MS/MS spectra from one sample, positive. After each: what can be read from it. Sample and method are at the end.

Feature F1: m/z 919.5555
420.232 0.07
433.239 0.06
460.224 0.06 C27H30N3O4+
475.211 0.11
476.223 0.05 C32H30NO3+
477.269 0.16 C31H33N4O+
491.243 0.26
503.245 0.14
504.248 0.08
505.259 0.05
506.269 0.08
518.230 0.08 C29H32N3O6+
519.278 0.15
531.238 0.05 C32H35O7+
535.278 0.09 C26H39N4O8+
563.265 0.17
578.290 0.06
591.258 0.05 C32H37N3O8+•
604.269 0.06
622.280 0.05 C38H40NO7+
901.543 0.13
919.556 1.00 C55H75N4O8+ precursor
Which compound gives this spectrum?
Ion C55H75N4O8+, likely [M+H]+ of C55H74N4O8; structure open. A better scan would help confirm this. tR 8.4 min.

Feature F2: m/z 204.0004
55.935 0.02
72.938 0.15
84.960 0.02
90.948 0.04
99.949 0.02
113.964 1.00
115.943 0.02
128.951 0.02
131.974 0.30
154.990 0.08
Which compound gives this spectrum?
Likely inorganic or metal-containing ion. tR 8.5 min.

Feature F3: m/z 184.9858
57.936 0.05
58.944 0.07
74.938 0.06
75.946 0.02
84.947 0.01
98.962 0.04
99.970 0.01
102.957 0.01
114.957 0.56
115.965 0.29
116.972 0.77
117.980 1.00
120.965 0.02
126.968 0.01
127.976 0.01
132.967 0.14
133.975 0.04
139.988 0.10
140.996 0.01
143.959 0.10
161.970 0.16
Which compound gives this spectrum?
Likely inorganic or metal-containing ion. tR 8.5 min.

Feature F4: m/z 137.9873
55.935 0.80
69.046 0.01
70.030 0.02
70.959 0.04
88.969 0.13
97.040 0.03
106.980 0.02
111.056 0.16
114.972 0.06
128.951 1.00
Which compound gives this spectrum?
Likely inorganic or metal-containing ion. tR 8.5 min.

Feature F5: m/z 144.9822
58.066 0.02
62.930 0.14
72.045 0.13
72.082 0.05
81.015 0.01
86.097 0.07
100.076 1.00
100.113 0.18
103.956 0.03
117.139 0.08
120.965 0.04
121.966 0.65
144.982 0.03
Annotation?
Likely inorganic or metal-containing ion. A better scan would help confirm this. tR 8.5 min.

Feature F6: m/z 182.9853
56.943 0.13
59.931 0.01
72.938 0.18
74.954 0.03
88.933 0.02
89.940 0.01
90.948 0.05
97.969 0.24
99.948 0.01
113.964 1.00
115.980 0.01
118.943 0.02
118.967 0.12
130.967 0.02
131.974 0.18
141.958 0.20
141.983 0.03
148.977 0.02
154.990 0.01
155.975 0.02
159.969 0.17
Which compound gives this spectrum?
Likely inorganic or metal-containing ion. tR 8.5 min.

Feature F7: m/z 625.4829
57.071 0.15 C4H9+
69.071 0.24 C5H9+
81.071 0.16 C6H9+
83.086 0.14 C6H11+
95.086 0.24 C7H11+
107.086 0.24 C8H11+
109.101 0.15 C8H13+
111.044 0.75 C6H7O2+
125.060 0.21 C7H9O2+
135.080 0.20 C9H11O+
135.117 0.27 C10H15+
137.059 0.18 C8H9O2+
145.101 0.16 C11H13+
163.112 0.25 C11H15O+
177.127 0.23 C12H17O+
181.122 0.98 C11H17O2+
183.138 0.17 C11H19O2+
231.101 0.34 C14H15O3+
273.185 0.28 C18H25O2+
301.180 1.00 C19H25O3+
319.190 0.28
625.482 0.17 C40H65O5+ precursor
What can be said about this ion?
Tentative composition C40H65O5+. A better scan would help confirm this. tR 7.6 min.

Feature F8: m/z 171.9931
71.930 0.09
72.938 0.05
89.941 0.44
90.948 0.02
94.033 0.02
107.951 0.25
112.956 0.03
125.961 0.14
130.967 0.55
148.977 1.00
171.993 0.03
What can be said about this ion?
Likely inorganic or metal-containing ion. tR 8.5 min.

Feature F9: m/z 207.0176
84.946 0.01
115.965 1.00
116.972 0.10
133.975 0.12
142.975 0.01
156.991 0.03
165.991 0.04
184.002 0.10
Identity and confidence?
Likely inorganic or metal-containing ion. tR 8.5 min.

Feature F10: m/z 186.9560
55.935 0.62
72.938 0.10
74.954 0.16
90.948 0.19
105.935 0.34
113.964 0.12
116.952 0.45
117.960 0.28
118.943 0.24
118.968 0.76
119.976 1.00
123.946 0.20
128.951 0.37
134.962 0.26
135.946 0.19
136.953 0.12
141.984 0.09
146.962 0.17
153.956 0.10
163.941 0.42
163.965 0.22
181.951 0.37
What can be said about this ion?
Likely inorganic or metal-containing ion. tR 8.5 min.

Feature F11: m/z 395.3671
57.071 0.14 C4H9+
67.055 0.12 C5H7+
69.071 0.21 C5H9+
71.086 0.12 C5H11+
81.071 0.40 C6H9+
93.070 0.06 C7H9+
95.086 0.24 C7H11+
97.101 0.06 C7H13+
105.070 0.18 C8H9+
107.086 0.14 C8H11+
109.101 0.13 C8H13+
111.117 0.06 C8H15+
133.101 0.23 C10H13+
135.117 0.10 C10H15+
145.101 0.36 C11H13+
147.117 0.16 C11H15+
157.100 0.06
159.117 0.31 C12H15+
161.132 0.10
377.825 0.14
377.875 0.09
395.367 1.00 C29H47+ precursor
Which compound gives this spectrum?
Ion C29H47+, likely [M+H-2H2O]+ of C29H50O2; structure open. Likely class: Steroids and steroid derivatives. tR 7.8 min.

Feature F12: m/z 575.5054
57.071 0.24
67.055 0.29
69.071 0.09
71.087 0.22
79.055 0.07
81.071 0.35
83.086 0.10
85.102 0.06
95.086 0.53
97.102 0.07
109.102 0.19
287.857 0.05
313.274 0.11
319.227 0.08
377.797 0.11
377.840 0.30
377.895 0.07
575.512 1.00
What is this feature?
Fragments with one fitting formula: 109.102 C8H13+, 97.102 C7H13+, 95.086 C7H11+, 85.102 C6H13+, 83.086 C6H11+, 81.071 C6H9+, 79.055 C6H7+, 71.087 C5H11+, 69.071 C5H9+, 67.055 C5H7+, 57.071 C4H9+. tR 7.8 min.

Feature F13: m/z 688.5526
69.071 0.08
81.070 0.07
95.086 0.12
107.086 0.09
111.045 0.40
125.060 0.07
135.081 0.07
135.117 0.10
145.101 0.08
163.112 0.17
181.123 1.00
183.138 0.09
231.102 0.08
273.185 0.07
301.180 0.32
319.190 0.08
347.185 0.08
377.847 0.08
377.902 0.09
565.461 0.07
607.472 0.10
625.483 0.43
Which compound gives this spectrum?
Ranked ion formulas (unconfirmed): C42H74NO6+ 0.63. The first would be C42H70O6 as [M+NH4]+. Under C42H74NO6+: fragments: 625.483 C40H65O5+, 607.472 C40H63O4+, 347.185 C20H27O5+, 319.190 C19H27O4+, 301.180 C19H25O3+, 273.185 C18H25O2+, 231.102 C14H15O3+, 183.138 C11H19O2+, 181.123 C11H17O2+, 163.112 C11H15O+, 145.101 C11H13+, 135.117 C10H15+, 135.081 C9H11O+, 125.060 C7H9O2+, 111.045 C6H7O2+, 107.086 C8H11+, 95.086 C7H11+, 81.070 C6H9+, 69.071 C5H9+. tR 7.6 min.

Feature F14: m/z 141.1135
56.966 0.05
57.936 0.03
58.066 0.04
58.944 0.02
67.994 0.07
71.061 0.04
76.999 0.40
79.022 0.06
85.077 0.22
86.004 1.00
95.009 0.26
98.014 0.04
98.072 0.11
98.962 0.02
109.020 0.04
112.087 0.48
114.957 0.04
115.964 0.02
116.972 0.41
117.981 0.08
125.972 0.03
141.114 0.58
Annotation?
Tentative composition C6H13N4+. Much of the strong signal is not assigned to this ion. tR 8.5 min.

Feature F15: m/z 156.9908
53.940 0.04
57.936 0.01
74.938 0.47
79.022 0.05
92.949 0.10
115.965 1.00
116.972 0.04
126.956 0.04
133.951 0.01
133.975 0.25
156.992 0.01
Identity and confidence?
Likely inorganic or metal-containing ion. tR 8.5 min.

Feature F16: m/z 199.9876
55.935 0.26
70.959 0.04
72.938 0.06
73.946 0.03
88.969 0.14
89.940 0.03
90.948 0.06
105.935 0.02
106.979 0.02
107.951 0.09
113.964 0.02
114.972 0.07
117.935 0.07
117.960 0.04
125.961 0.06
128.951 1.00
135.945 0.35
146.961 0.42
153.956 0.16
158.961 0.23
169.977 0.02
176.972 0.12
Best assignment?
Likely inorganic or metal-containing ion. tR 8.5 min.

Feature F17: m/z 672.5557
57.071 0.02
89.060 0.02
95.086 0.02
107.086 0.02
111.044 0.12 C6H7O2+
145.101 0.02
163.112 0.02
165.091 1.00 C10H13O2+
175.074 0.01
177.091 0.02
181.122 0.18 C11H17O2+
203.107 0.08 C13H15O2+
205.123 0.02
217.122 0.06 C14H17O2+
377.821 0.03
377.869 0.05
385.237 0.02
427.357 0.04 C29H47O2+
429.372 0.07 C29H49O2+
447.348 0.02
591.474 0.02
609.487 0.34
Which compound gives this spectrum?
Tentative composition C42H74NO5+. tR 7.8 min.

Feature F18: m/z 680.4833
57.071 0.42 C4H9+
64.947 0.04
147.118 0.05 C11H15+
327.080 0.62 C18H16O4P+
337.407 0.04
377.817 0.14
377.860 0.14
383.143 1.00 C22H24O4P+
393.077 0.04
439.205 0.82 C26H32O4P+
495.268 0.85 C30H40O4P+
551.329 0.35 C34H48O4P+
607.394 0.18 C38H56O4P+ loss of C4H11N
663.457 0.58 C42H64O4P+ loss of NH3
What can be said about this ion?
[M+NH4]+ of C42H63O4P, probably Tris(2,4-di-tert-butylphenyl)phosphate, CC(C)(C)c1ccc(OP(=O)(Oc2ccc(C(C)(C)C)cc2C(C)(C)C)Oc2ccc(C(C)(C)C)cc2C(C)(C)C)c(C(C)(C)C)c1. Likely class: Organic phosphoric acids and derivatives. tR 8.2 min.
Chance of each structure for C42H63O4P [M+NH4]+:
  Tris(2,4-di-tert-butylphenyl)phosphate, CC(C)(C)c1ccc(OP(=O)(Oc2ccc(C(C)(C)C)cc2C(C)(C)C)Oc2ccc(C(C)(C)C)cc2C(C)(C)C)c(C(C)(C)C)c1 82%
  something else 18%

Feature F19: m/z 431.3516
57.071 0.22 C4H9+
69.071 0.07 C5H9+
71.087 0.16 C5H11+
85.102 0.06 C6H13+
95.087 0.04 C7H11+
109.102 0.04 C8H13+
123.117 0.05 C9H15+
137.060 0.09 C8H9O2+
151.076 0.35 C9H11O2+
165.055 0.05 C9H9O3+
165.091 0.16 C10H13O2+
167.070 0.92 C9H11O3+
179.071 0.07 C10H11O3+
189.091 0.06 C12H13O2+
193.087 0.09 C11H13O3+
203.107 0.06 C13H15O2+
207.102 0.15 C12H15O3+
312.299 0.05
377.805 0.07
377.849 0.16
377.915 0.07
431.351 1.00 C28H47O3+ precursor
Identity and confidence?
Ion C28H47O3+, likely [M+H]+ of C28H46O3; structure open. tR 7.6 min.
Chance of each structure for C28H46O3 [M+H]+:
  CC(=CCC1=C(O)C(C)=C(C)C(=O)C1=O)CCCC(C)CCCC(C)CCCC(C)C 25%
  CC1=C(C)C2=C(CCC(C)(CCCC(C)CCCC(C)CCCC(C)C)O2)C(=O)C1=O 19%
  2-hexadecyl-2,7,8-trimethyl-3,4-dihydrochromene-5,6-dione, CCCCCCCCCCCCCCCCC1(C)CCC2=C(O1)C(C)=C(C)C(=O)C2=O 3%
  something else 53%

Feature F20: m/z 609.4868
57.071 0.04
69.071 0.03
95.086 0.03
107.086 0.03
109.101 0.02
111.044 0.18 C6H7O2+
125.060 0.03
135.080 0.02
135.117 0.05 C10H15+
137.096 0.03
145.101 0.04 C11H13+
163.112 0.05 C11H15O+
165.091 1.00 C10H13O2+
175.075 0.02
177.091 0.03
181.122 0.14 C11H17O2+
203.107 0.08 C13H15O2+
205.122 0.03
217.122 0.06 C14H17O2+
427.356 0.04
429.372 0.05 C29H49O2+
609.486 0.06 C40H65O4+ precursor
What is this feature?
Tentative composition C40H65O4+. A better scan would help confirm this. tR 7.8 min.

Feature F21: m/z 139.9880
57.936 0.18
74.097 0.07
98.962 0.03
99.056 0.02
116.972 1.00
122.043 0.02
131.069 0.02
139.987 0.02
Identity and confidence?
Likely inorganic or metal-containing ion. A better scan would help confirm this. tR 8.5 min.

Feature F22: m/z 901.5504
69.071 0.03
91.980 0.02
445.204 0.04
447.220 0.03
463.217 0.03
487.217 0.03
489.193 0.09
490.201 0.10
491.210 0.10
503.212 0.03
517.227 0.03
519.247 0.06
535.204 0.01
547.238 0.03 C33H31N4O4+
549.218 0.03 C32H29N4O5+
562.223 0.04 C35H32NO6+
563.232 0.70 C33H31N4O5+
579.266 0.03 C34H35N4O5+
589.249 0.04 C35H33N4O5+
622.245 0.14 C35H34N4O7+•
623.253 0.49 C35H35N4O7+
901.551 1.00 C55H73N4O7+ precursor
Which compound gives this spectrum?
Tentative composition C55H73N4O7+. tR 8.2 min.
Chance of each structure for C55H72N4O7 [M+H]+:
  C=CC1=C(C)C2=NC1=CC1=NC(=C(CC)C1=CO)C=c1[nH]c3c(c1C)C(=O)C(O)(C(=O)OC)C=3C1=NC(=C2)C(C)C1CCC(=O)OCC=C(C)CCCC(C)CCCC(C)CCCC(C)C 50%
  something else 50%

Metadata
Species: Nuxia coriacea
Acquired on: Q Exactive
Run details: method: Q Exactive, reverse phase C18, ESI positive; extract: ethyl acetate (100%); material: leaves
Data set: sdiv ecometabolomics toydataset
